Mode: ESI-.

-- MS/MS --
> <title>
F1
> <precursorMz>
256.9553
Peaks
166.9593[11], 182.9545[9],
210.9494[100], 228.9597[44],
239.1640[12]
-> Reads as inorganic or metal-containing ion. Confidence 0.80. Eluted at 422 s. Energy setting: 25.

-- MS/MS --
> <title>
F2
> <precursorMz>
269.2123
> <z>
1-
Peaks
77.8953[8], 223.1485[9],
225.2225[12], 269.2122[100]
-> Tentative composition C16H29O3-. Eluted at 427 s. Energy setting: 25.

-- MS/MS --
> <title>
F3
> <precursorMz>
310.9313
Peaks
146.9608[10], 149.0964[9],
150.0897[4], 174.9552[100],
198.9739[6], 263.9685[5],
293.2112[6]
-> Reads as inorganic or metal-containing ion. Confidence 0.80. The spectrum may be mixed. Eluted at 422 s. Energy setting: 25.

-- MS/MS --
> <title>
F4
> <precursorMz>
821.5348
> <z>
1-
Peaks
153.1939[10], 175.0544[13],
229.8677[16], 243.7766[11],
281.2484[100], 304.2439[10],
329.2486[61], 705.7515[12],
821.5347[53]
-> C46H78O10P-; most likely C46H79O10P as [M-H]-. No structure assigned. Class: Glycerophospholipids. Confidence 0.83. Eluted at 431 s. Energy setting: 25.
Fragment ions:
  281.2484 = C18H33O2-
  329.2486 = C22H33O2-
  821.5347 = C46H78O10P- precursor

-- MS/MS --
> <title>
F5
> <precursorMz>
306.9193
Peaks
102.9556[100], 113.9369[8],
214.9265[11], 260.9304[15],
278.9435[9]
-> Reads as inorganic or metal-containing ion. Confidence 0.80. Eluted at 430 s. Energy setting: 25.

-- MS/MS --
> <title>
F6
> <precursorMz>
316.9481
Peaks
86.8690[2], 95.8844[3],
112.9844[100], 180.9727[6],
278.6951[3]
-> Reads as inorganic or metal-containing ion. Confidence 0.65. Eluted at 419 s. Energy setting: 25.

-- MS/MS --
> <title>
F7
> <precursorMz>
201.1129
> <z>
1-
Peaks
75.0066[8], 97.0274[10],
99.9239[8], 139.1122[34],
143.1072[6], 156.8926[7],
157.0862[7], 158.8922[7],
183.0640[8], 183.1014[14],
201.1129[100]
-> Tentative composition C10H17O4-. This scan alone may not settle the call. Eluted at 419 s. Energy setting: 25.

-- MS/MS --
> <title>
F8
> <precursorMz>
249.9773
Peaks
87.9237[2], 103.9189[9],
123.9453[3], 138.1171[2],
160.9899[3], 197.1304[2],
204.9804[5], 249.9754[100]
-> Reads as inorganic or metal-containing ion. Confidence 0.80. Eluted at 426 s. Energy setting: 25.

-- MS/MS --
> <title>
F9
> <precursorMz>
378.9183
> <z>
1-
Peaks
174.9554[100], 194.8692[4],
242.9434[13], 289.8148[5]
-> Reads as inorganic or metal-containing ion. Confidence 0.65. Eluted at 424 s. Energy setting: 25.

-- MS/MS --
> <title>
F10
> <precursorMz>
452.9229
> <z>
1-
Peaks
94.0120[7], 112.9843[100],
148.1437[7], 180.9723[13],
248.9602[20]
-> Likely salt cluster ion: C7H7O14Na6-. Confidence 0.91. Eluted at 429 s. Energy setting: 25.

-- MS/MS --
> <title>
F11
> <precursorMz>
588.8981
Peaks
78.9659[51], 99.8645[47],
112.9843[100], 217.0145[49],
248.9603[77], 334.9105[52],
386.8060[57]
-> Reads as inorganic or metal-containing ion. Confidence 0.65. Eluted at 428 s. Energy setting: 25.

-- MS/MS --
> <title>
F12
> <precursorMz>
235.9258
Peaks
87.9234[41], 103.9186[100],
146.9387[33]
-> Reads as inorganic or metal-containing ion. Confidence 0.80. Eluted at 431 s. Energy setting: 25.

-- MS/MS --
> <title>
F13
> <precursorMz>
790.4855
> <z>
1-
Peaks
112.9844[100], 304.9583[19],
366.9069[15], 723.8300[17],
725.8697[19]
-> Tentative composition C38H74NNaO12P-. This ion alone may not settle the call. Eluted at 428 s. Energy setting: 25.

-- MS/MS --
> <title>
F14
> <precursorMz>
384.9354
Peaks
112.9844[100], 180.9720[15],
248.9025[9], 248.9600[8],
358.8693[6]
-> Likely salt cluster ion: C6O6F9Na2-. Confidence 0.96. Eluted at 423 s. Energy setting: 25.

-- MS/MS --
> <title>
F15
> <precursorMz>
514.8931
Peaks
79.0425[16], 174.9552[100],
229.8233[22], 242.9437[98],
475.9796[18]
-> Reads as inorganic or metal-containing ion. Confidence 0.65. Eluted at 424 s. Energy setting: 25.

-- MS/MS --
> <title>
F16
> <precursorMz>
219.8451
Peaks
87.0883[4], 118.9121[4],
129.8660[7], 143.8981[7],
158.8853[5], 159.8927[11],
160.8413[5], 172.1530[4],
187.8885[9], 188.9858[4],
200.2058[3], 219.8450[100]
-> Reads as inorganic or metal-containing ion. Confidence 0.80. Eluted at 428 s. Energy setting: 25.

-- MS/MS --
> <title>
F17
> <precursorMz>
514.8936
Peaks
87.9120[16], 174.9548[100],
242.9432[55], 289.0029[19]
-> Reads as inorganic or metal-containing ion. Confidence 0.65. Eluted at 431 s. Energy setting: 25.

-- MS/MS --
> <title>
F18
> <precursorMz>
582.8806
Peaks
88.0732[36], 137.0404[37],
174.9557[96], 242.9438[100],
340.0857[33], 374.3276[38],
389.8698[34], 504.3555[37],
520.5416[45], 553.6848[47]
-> Reads as inorganic or metal-containing ion. This scan alone may not settle the call. Confidence 0.78. Eluted at 427 s. Energy setting: 25.

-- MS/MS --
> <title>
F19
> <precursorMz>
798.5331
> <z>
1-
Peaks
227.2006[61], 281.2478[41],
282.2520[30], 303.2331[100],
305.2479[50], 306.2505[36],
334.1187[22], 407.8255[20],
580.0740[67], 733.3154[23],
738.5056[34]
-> A weak lead: PC 34:4, C42H76NO8P, [M+HCOO]-. Confidence 0.51. Eluted at 430 s. Energy setting: 25.
Fragment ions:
  227.2006 = C14H27O2-
  281.2478 = C18H33O2-
  303.2331 = C20H31O2-
  305.2479 = C20H33O2-
  334.1187 = C14H23O7P-•
  738.5056 = C41H73NO8P- loss of C2H4O2

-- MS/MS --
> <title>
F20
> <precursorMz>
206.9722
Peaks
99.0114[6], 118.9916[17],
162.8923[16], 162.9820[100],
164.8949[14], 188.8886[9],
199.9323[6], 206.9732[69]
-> Reads as inorganic or metal-containing ion. Confidence 0.80. Eluted at 429 s. Energy setting: 25.

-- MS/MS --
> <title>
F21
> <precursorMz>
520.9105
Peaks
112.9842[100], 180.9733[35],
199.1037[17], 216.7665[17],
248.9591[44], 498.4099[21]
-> Reads as inorganic or metal-containing ion. Confidence 0.80. Eluted at 428 s. Energy setting: 25.

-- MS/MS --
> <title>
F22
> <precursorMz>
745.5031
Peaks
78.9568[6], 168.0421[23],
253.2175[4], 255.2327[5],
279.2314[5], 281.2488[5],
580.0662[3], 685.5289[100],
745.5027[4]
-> Ion formula C40H74O10P-; adduct and structure open. The spectrum may be mixed. Eluted at 429 s. Energy setting: 25.

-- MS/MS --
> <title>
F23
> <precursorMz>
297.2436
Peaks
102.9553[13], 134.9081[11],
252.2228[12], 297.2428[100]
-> Ion formula C18H33O3-; adduct and structure open. The spectrum may be mixed. Eluted at 421 s. Energy setting: 25.

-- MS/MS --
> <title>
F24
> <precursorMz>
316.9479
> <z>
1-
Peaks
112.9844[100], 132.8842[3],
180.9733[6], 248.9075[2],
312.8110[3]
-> Reads as inorganic or metal-containing ion. Confidence 0.80. Eluted at 426 s. Energy setting: 25.

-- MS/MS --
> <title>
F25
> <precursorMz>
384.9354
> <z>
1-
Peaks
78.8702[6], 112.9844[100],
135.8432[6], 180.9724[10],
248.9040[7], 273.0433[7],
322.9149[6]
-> Likely salt cluster ion: C6O6F9Na2-. Confidence 0.94. Eluted at 431 s. Energy setting: 25.

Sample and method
Organism: Homo sapiens
MS platform: Thermo Q Exactive Orbitrap
Study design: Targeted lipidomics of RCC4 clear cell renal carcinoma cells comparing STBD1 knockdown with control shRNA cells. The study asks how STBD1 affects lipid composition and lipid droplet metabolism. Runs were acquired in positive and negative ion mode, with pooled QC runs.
Medium: DMEM with 10% fetal bovine serum
Genotype: STBD1 knockdown (shSTBD1)
Material: renal cancer cells
Strain: RCC4
Method: negative ion mode
Extract: methanol-chloroform lipid extraction
Dataset: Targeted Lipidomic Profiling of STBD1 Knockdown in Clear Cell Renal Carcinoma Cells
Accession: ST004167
